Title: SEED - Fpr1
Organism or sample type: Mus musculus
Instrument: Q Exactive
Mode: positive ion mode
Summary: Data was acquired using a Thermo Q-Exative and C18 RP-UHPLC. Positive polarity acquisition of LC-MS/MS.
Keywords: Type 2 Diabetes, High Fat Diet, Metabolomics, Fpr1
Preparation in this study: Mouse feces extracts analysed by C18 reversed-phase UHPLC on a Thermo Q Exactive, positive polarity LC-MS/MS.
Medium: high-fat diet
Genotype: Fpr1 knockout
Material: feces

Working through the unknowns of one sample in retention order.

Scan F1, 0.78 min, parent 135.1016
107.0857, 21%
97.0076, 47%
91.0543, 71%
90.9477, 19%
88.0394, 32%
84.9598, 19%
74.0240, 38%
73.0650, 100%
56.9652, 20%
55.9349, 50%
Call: Small ions: 73.0650 C4H9O+. No formula scored well. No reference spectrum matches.

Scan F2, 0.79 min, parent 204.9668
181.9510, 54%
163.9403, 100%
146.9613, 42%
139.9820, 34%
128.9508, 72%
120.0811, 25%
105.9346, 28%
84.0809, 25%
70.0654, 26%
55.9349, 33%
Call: Reads as inorganic or metal-containing ion.

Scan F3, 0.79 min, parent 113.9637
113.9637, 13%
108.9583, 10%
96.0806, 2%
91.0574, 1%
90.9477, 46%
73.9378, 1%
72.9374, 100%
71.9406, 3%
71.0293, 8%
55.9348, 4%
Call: Reads as iron adduct ion (FeC2H4NO+).

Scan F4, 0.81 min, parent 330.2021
330.2026, 13% [C15H28N3O5+ precursor]
217.1187, 98% [C9H17N2O4+]
214.1191, 7% [C9H16N3O3+]
210.0583, 10%
186.1235, 20% [C8H16N3O2+]
183.1496, 6% [C10H19N2O+]
116.0706, 40% [C5H10NO2+]
86.0966, 51% [C5H12N+]
72.0810, 37% [C4H10N+]
70.0654, 100% [C4H8N+]
Call: [M+H]+ of C15H27N3O5; a weak lead is Ile-Thr-Pro, CCC(C)C(N)C(=O)NC(C(=O)N1CCCC1C(=O)O)C(C)O or something close to it. Likely class: Carboxylic acids and derivatives.
Candidates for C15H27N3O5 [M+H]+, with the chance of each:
- 0.10 Ile-Thr-Pro, CCC(C)C(N)C(=O)NC(C(=O)N1CCCC1C(=O)O)C(C)O
- 0.07 Leu-Thr-Pro, CC(C)CC(N)C(=O)NC(C(=O)N1CCCC1C(=O)O)C(C)O
- 0.83 not listed

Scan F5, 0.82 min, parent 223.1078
200.9724, 31%
177.9566, 22%
177.1025, 21% [C10H13N2O+]
166.0864, 57% [C9H12NO2+]
159.9694, 13%
156.9828, 16%
155.9747, 35%
141.9585, 14%
120.0809, 100% [C8H10N+]
113.9638, 14%
Call: [M+H]+ of C11H14N2O3; probably Glycyl-phenylalanine, NCC(=O)NC(Cc1ccccc1)C(=O)O or a near isomer.
Candidates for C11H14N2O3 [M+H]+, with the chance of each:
- 0.87 Glycyl-phenylalanine, NCC(=O)NC(Cc1ccccc1)C(=O)O
- 0.13 not listed

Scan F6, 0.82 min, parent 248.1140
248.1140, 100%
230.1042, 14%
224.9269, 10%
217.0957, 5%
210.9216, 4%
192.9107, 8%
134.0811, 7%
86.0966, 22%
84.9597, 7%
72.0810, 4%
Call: Ion formula probably C10H18NO6+. A better scan would help confirm this.

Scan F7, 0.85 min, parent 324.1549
306.1440, 14% [C15H20N3O4+]
249.1237, 4%
205.0969, 5% [C11H13N2O2+]
178.1060, 3%
177.1023, 69% [C10H13N2O+]
159.0763, 5% [C6H11N2O3+]
121.0845, 4%
120.0808, 100% [C8H10N+]
120.0657, 14% [C4H10NO3+]
74.0603, 5% [C3H8NO+]
Call: [M+H]+ of C15H21N3O5; a weak lead is Gly-Phe-Thr, CC(O)C(NC(=O)C(Cc1ccccc1)NC(=O)CN)C(=O)O or something close to it.
Candidates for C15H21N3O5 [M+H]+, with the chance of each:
- 0.60 Gly-Phe-Thr, CC(O)C(NC(=O)C(Cc1ccccc1)NC(=O)CN)C(=O)O
- 0.05 Phe-Gly-Thr, CC(O)C(NC(=O)CNC(=O)C(N)Cc1ccccc1)C(=O)O
- 0.35 not listed

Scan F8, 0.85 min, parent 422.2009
422.2008, 100% [C17H29N5NaO6+ precursor]
405.1764, 5%
304.1752, 7%
209.0900, 5% [C8H14N2NaO3+]
208.1054, 9% [C8H15N3NaO2+]
147.0760, 3% [C5H11N2O3+]
136.0751, 2% [C8H10NO+]
118.0861, 13% [C5H12NO2+]
100.0221, 2%
70.0653, 2% [C4H8N+]
Call: Ion formula probably C17H29N5NaO6+.
Candidates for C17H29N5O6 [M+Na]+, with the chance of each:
- 0.13 CC(N)C(=O)NC(C)C(=O)NC(C)C(=O)N1CCCC1C(=O)NC(C)C(=O)O
- 0.03 CC(NC(=O)C1CCCN1)C(=O)NC(CC(N)=O)C(=O)NC(C(=O)O)C(C)C (in silico)
- 0.03 CC(NC(=O)C1CCCN1C(=O)C(CC(N)=O)NC(=O)C(N)C(C)C)C(=O)O (in silico)
- 0.81 not listed
